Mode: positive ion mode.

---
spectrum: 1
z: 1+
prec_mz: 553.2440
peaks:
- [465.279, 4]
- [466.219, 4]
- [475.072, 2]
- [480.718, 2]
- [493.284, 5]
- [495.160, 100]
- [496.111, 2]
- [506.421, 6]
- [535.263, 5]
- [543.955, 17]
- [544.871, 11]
Ion formula probably C32H33N4O5+. Some main peaks are unassigned, so the spectrum may be mixed. Retention 4.4 min.

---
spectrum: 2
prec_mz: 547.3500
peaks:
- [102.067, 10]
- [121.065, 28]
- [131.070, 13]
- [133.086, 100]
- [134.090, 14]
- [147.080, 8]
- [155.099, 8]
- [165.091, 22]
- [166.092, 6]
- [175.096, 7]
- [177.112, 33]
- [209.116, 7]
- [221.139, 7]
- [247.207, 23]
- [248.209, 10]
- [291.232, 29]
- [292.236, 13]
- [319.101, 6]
Low-mass fragments fit 165.091 C10H13O2+, 133.086 C6H13O3+, 131.070 C6H11O3+, 121.065 C8H9O+. Often a marker: 133.086 (polyethylene glycol unit); isomers are possible. Formula: undetermined. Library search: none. Retention 5.8 min.

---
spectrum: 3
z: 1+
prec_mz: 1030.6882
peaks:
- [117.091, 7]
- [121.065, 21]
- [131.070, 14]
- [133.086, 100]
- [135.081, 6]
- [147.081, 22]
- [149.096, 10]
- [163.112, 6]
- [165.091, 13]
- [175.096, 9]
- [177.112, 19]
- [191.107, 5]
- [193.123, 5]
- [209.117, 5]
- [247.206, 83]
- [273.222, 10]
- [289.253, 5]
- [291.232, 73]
[M+NH4]+ of C51H96O19; best candidate, uncertain: CCCCCCCCCc1ccc(OCCOCCOCCOCCOCCOCCOCCOCCOCCOCCOCCOCCOCCOCCOCCOCCOCCOCCO)cc1. Estimated probability 0.68. Retention 5.9 min.
Peak formulas, by exact mass: m/z 291.232 C19H31O2+ | m/z 289.253 C20H33O+ | m/z 273.222 C19H29O+ | m/z 247.206 C17H27O+ | m/z 209.117 C12H17O3+ | m/z 193.123 C12H17O2+ | m/z 191.107 C12H15O2+ | m/z 177.112 C8H17O4+ | m/z 175.096 C8H15O4+ | m/z 165.091 C10H13O2+ | m/z 163.112 C11H15O+ | m/z 149.096 C10H13O+ | m/z 147.081 C10H11O+ | m/z 135.081 C9H11O+ | m/z 133.086 C6H13O3+ | m/z 131.070 C6H11O3+ | m/z 121.065 C8H9O+ | m/z 117.091 C6H13O2+
Possible structures for C51H96O19 [M+NH4]+ (probability): 0.68 CCCCCCCCCc1ccc(OCCOCCOCCOCCOCCOCCOCCOCCOCCOCCOCCOCCOCCOCCOCCOCCOCCOCCO)cc1 | 0.32 not listed

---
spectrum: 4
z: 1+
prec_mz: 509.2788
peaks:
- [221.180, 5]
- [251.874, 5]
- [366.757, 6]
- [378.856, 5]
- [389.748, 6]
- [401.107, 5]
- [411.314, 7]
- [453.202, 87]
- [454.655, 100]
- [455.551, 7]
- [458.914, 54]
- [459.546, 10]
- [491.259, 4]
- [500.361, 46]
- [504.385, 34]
Ion formula C29H43NaO4P+; adduct and structure open. This ion alone may not settle the call. Retention 5.9 min.

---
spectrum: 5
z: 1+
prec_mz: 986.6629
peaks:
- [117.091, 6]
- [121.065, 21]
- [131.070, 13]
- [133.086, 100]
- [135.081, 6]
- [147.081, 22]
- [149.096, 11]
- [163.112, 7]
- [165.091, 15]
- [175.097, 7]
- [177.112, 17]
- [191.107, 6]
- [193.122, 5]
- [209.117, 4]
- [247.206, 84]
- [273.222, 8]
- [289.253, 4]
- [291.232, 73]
[M+NH4]+ of C49H92O18; best candidate, uncertain: CCCCCCCCCc1ccc(OCCOCCOCCOCCOCCOCCOCCOCCOCCOCCOCCOCCOCCOCCOCCOCCOCCO)cc1. Estimated probability 0.60. Retention 5.9 min.
Peak formulas, by exact mass: m/z 291.232 C19H31O2+ | m/z 289.253 C20H33O+ | m/z 273.222 C19H29O+ | m/z 247.206 C17H27O+ | m/z 193.122 C12H17O2+ | m/z 191.107 C12H15O2+ | m/z 177.112 C8H17O4+ | m/z 175.097 C8H15O4+ | m/z 165.091 C10H13O2+ | m/z 163.112 C11H15O+ | m/z 149.096 C10H13O+ | m/z 147.081 C10H11O+ | m/z 135.081 C9H11O+ | m/z 133.086 C6H13O3+ | m/z 131.070 C6H11O3+ | m/z 121.065 C8H9O+ | m/z 117.091 C6H13O2+
Possible structures for C49H92O18 [M+NH4]+ (probability): 0.60 CCCCCCCCCc1ccc(OCCOCCOCCOCCOCCOCCOCCOCCOCCOCCOCCOCCOCCOCCOCCOCCOCCO)cc1 | 0.40 not listed

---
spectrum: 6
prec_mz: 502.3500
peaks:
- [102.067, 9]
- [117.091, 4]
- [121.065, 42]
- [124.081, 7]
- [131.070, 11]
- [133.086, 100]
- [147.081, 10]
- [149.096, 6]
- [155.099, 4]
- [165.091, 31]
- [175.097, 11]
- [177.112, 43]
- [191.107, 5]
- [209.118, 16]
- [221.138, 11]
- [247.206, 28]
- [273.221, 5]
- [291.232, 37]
Low-mass fragments fit 149.096 C10H13O+, 133.086 C6H13O3+, 131.070 C6H11O3+, 121.065 C8H9O+. Often a marker: 133.086 (polyethylene glycol unit); isomers are possible. Formula: undetermined. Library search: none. Retention 5.9 min.

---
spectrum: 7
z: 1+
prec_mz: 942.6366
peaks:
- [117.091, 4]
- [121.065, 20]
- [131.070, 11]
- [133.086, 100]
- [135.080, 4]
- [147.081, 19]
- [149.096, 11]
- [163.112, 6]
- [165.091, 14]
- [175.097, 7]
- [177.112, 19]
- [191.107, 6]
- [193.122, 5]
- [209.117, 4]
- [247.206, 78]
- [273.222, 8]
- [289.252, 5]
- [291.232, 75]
Tentatively CCCCCCCCCc1ccc(OCCOCCOCCOCCOCCOCCOCCOCCOCCOCCOCCOCCOCCOCCOCCOCCO)cc1 or a related isomer (C47H88O17, [M+NH4]+). Estimated probability 0.51. Retention 5.9 min.
Peak formulas, by exact mass: m/z 291.232 C19H31O2+ | m/z 289.252 C20H33O+ | m/z 273.222 C19H29O+ | m/z 247.206 C17H27O+ | m/z 209.117 C12H17O3+ | m/z 193.122 C12H17O2+ | m/z 191.107 C12H15O2+ | m/z 177.112 C8H17O4+ | m/z 175.097 C8H15O4+ | m/z 165.091 C10H13O2+ | m/z 163.112 C11H15O+ | m/z 149.096 C10H13O+ | m/z 147.081 C10H11O+ | m/z 133.086 C6H13O3+ | m/z 131.070 C6H11O3+ | m/z 121.065 C8H9O+ | m/z 117.091 C6H13O2+
Possible structures for C47H88O17 [M+NH4]+ (probability): 0.19 CCCCCCCCCc1ccc(OCCOCCOCCOCCOCCOCCOCCOCCOCCOCCOCCOCCOCCOCCOCCOCCO)cc1 | 0.05 CCCCCC(C)(CC)c1ccc(OCCOCCOCCOCCOCCOCCOCCOCCOCCOCCOCCOCCOCCOCCOCCOCCO)cc1 | 0.04 CCCCCCC(C)(C)c1ccc(OCCOCCOCCOCCOCCOCCOCCOCCOCCOCCOCCOCCOCCOCCOCCOCCO)cc1 | 0.03 CCCC(C)(CC(C)C)c1ccc(OCCOCCOCCOCCOCCOCCOCCOCCOCCOCCOCCOCCOCCOCCOCCOCCO)cc1 | 0.69 not listed

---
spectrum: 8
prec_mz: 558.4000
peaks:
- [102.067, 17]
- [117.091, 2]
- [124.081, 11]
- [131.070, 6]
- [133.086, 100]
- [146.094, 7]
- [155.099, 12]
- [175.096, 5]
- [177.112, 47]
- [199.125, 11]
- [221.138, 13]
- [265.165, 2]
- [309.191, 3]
Low-mass fragments fit 133.086 C6H13O3+, 131.070 C6H11O3+. Often a marker: 133.086 (polyethylene glycol unit); isomers are possible. Ranked ion formulas (unconfirmed): C30H56NO8+, score 0.49. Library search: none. Retention 6.7 min.

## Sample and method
Organism or sample type: Homo sapiens
Mass spectrometer: LTQ Velos ETD
Study design: Cerebrospinal fluid from patients with undiagnosed diseases, their relatives and a reference population of people with no known metabolic disease was analysed by lipidomics and metabolomics. Each patient is compared against the reference population to find outlying metabolites and lipids.
Material: cerebrospinal fluid
Method: LC-MS/MS lipidomics, positive mode
Clinical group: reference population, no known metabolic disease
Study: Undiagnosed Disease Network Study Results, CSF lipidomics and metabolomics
